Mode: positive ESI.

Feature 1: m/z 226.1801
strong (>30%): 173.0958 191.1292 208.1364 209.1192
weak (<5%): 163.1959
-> The ion is C13H24NO2+. A better scan would help confirm this. Some main peaks are unassigned, so the spectrum may be mixed. RT = 28.7 min

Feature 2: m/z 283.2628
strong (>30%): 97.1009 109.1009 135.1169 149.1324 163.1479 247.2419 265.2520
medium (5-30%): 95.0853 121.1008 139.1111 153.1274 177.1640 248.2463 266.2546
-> Mass differences fit H2O to 265.2520, 2 H2O to 247.2419. Formula candidates: C18H35O2+ 0.94. If right, neutral C18H34O2, [M+H]+. Under C18H35O2+: main product ions: 265.2520 C18H33O+, 247.2419 C18H31+, 153.1274 C10H17O+, 149.1324 C11H17+, 139.1111 C9H15O+, 135.1169 C10H15+, 121.1008 C9H13+, 109.1009 C8H13+, 97.1009 C7H13+, 95.0853 C7H11+. RT = 28.9 min

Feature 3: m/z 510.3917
strong (>30%): 104.1068 [C5H14NO+] 510.3912 [C26H57NO6P+ precursor]
medium (5-30%): 184.0734 [C5H15NO4P+]
-> Likely the lipid LPC O-18:0 (C26H56NO6P, [M+H]+). Confidence 0.75. RT = 29.1 min

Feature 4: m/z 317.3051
strong (>30%): 93.0542 [C3H9O3+] 96.8952 109.1006 [C8H13+] 121.1011 [C9H13+] 122.1363 135.1167 [C10H15+] 144.8963 149.1326 [C11H17+] 163.1489 [C12H19+] 299.2677 313.8578
medium (5-30%): 146.1760
-> Tentative composition C19H41O3+. A better scan would help confirm this. Confidence 0.75. RT = 29.2 min

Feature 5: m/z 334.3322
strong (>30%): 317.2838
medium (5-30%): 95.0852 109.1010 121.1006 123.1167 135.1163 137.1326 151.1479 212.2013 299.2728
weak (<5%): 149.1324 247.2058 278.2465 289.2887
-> Fragments with one fitting formula: 123.1167 C9H15+, 121.1006 C9H13+, 109.1010 C8H13+, 95.0852 C7H11+. RT = 29.3 min

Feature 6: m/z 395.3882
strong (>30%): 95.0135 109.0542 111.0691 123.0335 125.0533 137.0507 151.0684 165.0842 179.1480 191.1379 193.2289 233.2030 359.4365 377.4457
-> The ion is C26H51O2+. A better scan would help confirm this. Some main peaks are unassigned, so the spectrum may be mixed. RT = 30.2 min

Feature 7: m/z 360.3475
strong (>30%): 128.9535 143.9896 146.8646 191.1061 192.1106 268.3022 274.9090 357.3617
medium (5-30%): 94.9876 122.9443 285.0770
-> Tentative composition C21H46NO3+. A better scan would help confirm this. RT = 30.5 min

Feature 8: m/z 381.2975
strong (>30%): 381.2978 [C21H42NaO4+ precursor]
medium (5-30%): 109.1011 [C8H13+] 128.9533
weak (<5%): 97.1012 [C7H13+] 111.1170 [C8H15+] 123.1169 [C9H15+] 125.0588 [C7H9O2+] 137.1319 [C10H17+] 151.1481 [C11H19+] 179.1806 191.1787 [C14H23+] 335.3275 340.8821 363.3303
-> Tentative composition C21H42NaO4+. A better scan would help confirm this. Confidence 0.76. RT = 30.5 min

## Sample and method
Organism or sample type: Homo sapiens
Mass spectrometer: LTQ Orbitrap Velos
Preparation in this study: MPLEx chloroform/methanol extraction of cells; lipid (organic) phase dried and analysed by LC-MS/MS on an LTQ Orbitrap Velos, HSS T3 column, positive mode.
Material: primary lung fibroblasts
Time: 48 h
Treatment: icMERS-CoV infection
Method: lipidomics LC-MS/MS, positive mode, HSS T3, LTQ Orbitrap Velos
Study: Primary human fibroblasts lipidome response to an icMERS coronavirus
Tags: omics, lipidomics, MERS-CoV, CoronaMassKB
